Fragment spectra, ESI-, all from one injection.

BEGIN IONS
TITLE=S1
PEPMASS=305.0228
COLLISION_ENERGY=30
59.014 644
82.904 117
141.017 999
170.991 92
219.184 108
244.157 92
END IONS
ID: Probably not a sample metabolite as such: salt cluster ion, C8H12O8Na3-. This scan alone may not settle the call. The spectrum may be mixed. RT 1115 s.

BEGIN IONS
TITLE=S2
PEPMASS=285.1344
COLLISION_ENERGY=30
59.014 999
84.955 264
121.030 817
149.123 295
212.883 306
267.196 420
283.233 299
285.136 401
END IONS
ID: Tentative composition C14H21O6-. This scan alone may not settle the call. The spectrum may be mixed. RT 1116 s.
Peak formulas, by exact mass: m/z 59.014 C2H3O2-; m/z 121.030 C7H5O2-; m/z 285.136 C14H21O6- precursor

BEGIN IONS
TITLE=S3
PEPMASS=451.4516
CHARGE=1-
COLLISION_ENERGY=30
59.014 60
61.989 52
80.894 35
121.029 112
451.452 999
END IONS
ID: Ion formula C30H59O2-; adduct and structure open. RT 1118 s.

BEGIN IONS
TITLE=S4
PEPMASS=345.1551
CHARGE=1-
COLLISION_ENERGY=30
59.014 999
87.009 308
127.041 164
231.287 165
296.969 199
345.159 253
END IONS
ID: Tentative composition C16H25O8-. RT 1115 s.
Peak formulas, by exact mass: m/z 59.014 C2H3O2-; m/z 87.009 C3H3O3-; m/z 345.159 C16H25O8- precursor

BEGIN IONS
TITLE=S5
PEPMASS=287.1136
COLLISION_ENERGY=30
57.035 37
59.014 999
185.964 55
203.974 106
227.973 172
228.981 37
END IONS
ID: Tentative composition C13H19O7-. RT 1119 s.
Peak formulas, by exact mass: m/z 59.014 C2H3O2-

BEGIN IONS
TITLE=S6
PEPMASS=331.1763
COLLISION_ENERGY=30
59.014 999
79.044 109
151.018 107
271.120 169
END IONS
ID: Ion formula C16H27O7-; adduct and structure open. This scan alone may not settle the call. The spectrum may be mixed. RT 1115 s.
Peak formulas, by exact mass: m/z 59.014 C2H3O2-

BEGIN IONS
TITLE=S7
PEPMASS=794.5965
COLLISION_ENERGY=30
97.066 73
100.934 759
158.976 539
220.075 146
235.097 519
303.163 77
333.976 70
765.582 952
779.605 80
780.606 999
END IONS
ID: Unknown. RT 1116 s.

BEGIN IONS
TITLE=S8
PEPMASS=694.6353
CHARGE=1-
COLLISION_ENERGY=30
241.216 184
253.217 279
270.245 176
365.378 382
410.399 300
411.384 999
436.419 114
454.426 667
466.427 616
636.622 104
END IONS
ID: Likely formula C43H85NO5 ([M-H]-, ion C43H84NO5-). RT 1120 s.
Peak formulas, by exact mass: m/z 241.216 C15H29O2-; m/z 253.217 C16H29O2-; m/z 365.378 C25H49O-; m/z 411.384 C26H51O3-; m/z 454.426 C28H56NO3-; m/z 466.427 C29H56NO3-

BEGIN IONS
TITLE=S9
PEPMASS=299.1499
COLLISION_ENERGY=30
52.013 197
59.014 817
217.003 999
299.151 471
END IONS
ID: Tentative composition C15H23O6-. Another ion of the same compound would help confirm this. The spectrum may be mixed. RT 1118 s.

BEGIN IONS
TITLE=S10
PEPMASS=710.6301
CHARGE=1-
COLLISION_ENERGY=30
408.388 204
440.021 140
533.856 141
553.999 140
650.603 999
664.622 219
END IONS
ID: Ion formula C43H84NO6-; adduct and structure open. This scan alone may not settle the call. RT 1118 s.

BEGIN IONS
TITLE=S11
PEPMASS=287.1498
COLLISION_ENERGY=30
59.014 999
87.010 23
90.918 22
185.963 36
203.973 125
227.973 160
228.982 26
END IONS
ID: Tentative composition C14H23O6-. The spectrum may be mixed. RT 1118 s.
Peak formulas, by exact mass: m/z 59.014 C2H3O2-

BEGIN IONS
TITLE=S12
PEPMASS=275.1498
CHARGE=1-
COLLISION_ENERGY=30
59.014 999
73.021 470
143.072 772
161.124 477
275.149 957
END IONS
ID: Tentative composition C13H23O6-. RT 1117 s.
Peak formulas, by exact mass: m/z 59.014 C2H3O2-; m/z 143.072 C7H11O3-; m/z 275.149 C13H23O6- precursor

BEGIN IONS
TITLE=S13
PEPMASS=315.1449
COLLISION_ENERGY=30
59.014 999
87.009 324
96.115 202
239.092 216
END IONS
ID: Tentative composition C15H23O7-. This scan alone may not settle the call. The spectrum may be mixed. RT 1115 s.
Peak formulas, by exact mass: m/z 59.014 C2H3O2-; m/z 87.009 C3H3O3-; m/z 239.092 C12H15O5- (C3H8O2 lost)

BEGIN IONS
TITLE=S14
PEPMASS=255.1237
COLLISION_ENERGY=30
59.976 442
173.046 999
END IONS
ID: Tentative composition C13H19O5-. This scan alone may not settle the call. The spectrum may be mixed. RT 1117 s.
Peak formulas, by exact mass: m/z 173.046 C7H9O5- (C6H10 lost)

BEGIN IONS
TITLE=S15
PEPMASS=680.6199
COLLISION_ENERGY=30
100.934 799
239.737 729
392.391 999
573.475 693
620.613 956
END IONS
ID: Tentative composition C42H82NO5-. Some main peaks are unassigned, so the spectrum may be mixed. RT 1116 s.

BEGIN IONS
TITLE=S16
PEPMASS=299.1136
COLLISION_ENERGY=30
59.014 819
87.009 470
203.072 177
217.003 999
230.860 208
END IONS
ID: Tentative composition C14H19O7-. This scan alone may not settle the call. The spectrum may be mixed. RT 1117 s.
Peak formulas, by exact mass: m/z 59.014 C2H3O2-; m/z 87.009 C3H3O3-; m/z 203.072 C12H11O3- (C2H8O4 lost)

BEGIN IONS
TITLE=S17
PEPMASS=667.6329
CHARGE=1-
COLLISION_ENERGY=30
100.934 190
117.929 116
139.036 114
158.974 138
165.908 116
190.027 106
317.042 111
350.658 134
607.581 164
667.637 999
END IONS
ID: Reads as inorganic or metal-containing ion. RT 1117 s.

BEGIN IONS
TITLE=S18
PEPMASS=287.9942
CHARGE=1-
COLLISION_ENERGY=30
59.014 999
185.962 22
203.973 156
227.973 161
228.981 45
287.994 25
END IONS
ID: Formula candidates: C8H8N3O5P2- 0.62. The first would be C8H9N3O5P2 as [M-H]-. If C8H8N3O5P2-: peaks explained: 227.973 C6H4N3O3P2-, 203.973 C4H4N3O3P2-, 59.014 C2H3O2-. Neutral losses: C2H4O2 to 227.973. RT 1115 s.

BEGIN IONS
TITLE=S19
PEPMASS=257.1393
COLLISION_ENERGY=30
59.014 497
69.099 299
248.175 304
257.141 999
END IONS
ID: Ion formula C13H21O5-; adduct and structure open. This scan alone may not settle the call. The spectrum may be mixed. RT 1117 s.

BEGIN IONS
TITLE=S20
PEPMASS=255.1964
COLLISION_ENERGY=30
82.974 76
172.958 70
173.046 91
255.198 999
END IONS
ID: Tentative composition C15H27O3-. This scan alone may not settle the call. The spectrum may be mixed. RT 1115 s.

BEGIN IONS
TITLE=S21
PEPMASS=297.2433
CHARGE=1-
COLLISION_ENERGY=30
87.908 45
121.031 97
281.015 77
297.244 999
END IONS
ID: Tentative composition C18H33O3-. The spectrum may be mixed. RT 1118 s.

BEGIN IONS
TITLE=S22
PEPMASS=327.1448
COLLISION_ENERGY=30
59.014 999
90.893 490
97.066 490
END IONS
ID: Tentative composition C16H23O7-. The spectrum may be mixed. RT 1116 s.
Peak formulas, by exact mass: m/z 59.014 C2H3O2-; m/z 97.066 C6H9O-

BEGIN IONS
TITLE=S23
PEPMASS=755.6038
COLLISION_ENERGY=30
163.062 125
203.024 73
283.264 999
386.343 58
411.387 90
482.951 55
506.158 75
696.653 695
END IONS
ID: Tentative composition C44H83O9-. This scan alone may not settle the call. RT 1120 s.
Peak formulas, by exact mass: m/z 163.062 C6H11O5-; m/z 283.264 C18H35O2-

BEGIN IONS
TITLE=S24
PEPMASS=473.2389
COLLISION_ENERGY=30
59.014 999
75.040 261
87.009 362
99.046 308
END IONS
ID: Tentative composition C23H37O10-. Another ion of the same compound would help confirm this. The spectrum may be mixed. RT 1114 s.
Peak formulas, by exact mass: m/z 59.014 C2H3O2-; m/z 87.009 C3H3O3-; m/z 99.046 C5H7O2-

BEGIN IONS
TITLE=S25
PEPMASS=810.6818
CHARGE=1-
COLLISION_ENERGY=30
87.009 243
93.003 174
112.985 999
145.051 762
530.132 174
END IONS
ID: Unknown. The spectrum may be mixed. RT 1117 s.

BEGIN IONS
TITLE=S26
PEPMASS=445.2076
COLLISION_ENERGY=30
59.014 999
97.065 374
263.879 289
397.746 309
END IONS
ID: Tentative composition C21H33O10-. This scan alone may not settle the call. The spectrum may be mixed. RT 1114 s.
Peak formulas, by exact mass: m/z 59.014 C2H3O2-; m/z 97.065 C6H9O-

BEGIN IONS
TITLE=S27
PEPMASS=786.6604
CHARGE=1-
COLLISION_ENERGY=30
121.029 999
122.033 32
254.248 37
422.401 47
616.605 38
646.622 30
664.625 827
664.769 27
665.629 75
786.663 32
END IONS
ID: Tentative composition C49H88NO6-. Another ion of the same compound would help confirm this. RT 1114 s.
Peak formulas, by exact mass: m/z 121.029 C7H5O2-; m/z 422.401 C27H52NO2-; m/z 664.625 C42H82NO4-; m/z 786.663 C49H88NO6- precursor

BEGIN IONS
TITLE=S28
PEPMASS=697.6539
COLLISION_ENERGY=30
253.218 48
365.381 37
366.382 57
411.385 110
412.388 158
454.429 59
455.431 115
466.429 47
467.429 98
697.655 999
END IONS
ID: Ion formula C43H86NO5-; adduct and structure open. What was isolated is the M+1 isotope of that ion. RT 1119 s.

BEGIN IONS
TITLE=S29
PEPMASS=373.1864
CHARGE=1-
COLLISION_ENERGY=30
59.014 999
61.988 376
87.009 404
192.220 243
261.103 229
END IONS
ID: Tentative composition C18H29O8-. RT 1117 s.
Peak formulas, by exact mass: m/z 59.014 C2H3O2-; m/z 87.009 C3H3O3-

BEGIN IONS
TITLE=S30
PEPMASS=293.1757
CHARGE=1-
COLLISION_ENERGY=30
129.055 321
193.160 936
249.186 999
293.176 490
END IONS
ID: Likely formula C17H26O4 ([M-H]-, ion C17H25O4-). RT 1115 s.
Peak formulas, by exact mass: m/z 129.055 C6H9O3-; m/z 193.160 C13H21O-; m/z 249.186 C16H25O2- (CO2 lost); m/z 293.176 C17H25O4- precursor

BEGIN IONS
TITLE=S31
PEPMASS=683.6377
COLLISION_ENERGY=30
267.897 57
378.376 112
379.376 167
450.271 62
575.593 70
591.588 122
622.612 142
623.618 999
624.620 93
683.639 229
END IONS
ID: Ion formula C42H84NO5-; adduct and structure open. What was isolated is the M+1 isotope of that ion. RT 1116 s.

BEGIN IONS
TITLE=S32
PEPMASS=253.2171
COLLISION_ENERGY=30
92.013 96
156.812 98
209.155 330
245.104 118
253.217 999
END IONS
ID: Likely formula C16H30O2 ([M-H]-, ion C16H29O2-). The spectrum may be mixed. RT 1117 s.
Peak formulas, by exact mass: m/z 209.155 C13H21O2- (C3H8 lost); m/z 253.217 C16H29O2- precursor

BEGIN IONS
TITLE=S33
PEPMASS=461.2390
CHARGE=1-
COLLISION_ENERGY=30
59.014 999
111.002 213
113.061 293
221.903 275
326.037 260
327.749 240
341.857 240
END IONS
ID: Tentative composition C22H37O10-. The spectrum may be mixed. RT 1119 s.
Peak formulas, by exact mass: m/z 59.014 C2H3O2-; m/z 113.061 C6H9O2-

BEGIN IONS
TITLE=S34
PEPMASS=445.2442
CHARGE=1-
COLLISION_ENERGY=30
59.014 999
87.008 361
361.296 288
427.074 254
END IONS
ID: Tentative composition C22H37O9-. This scan alone may not settle the call. The spectrum may be mixed. RT 1119 s.
Peak formulas, by exact mass: m/z 59.014 C2H3O2-; m/z 87.008 C3H3O3-

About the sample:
Mass spectrometer: Thermo Orbitrap ID-X Tribrid
Preparation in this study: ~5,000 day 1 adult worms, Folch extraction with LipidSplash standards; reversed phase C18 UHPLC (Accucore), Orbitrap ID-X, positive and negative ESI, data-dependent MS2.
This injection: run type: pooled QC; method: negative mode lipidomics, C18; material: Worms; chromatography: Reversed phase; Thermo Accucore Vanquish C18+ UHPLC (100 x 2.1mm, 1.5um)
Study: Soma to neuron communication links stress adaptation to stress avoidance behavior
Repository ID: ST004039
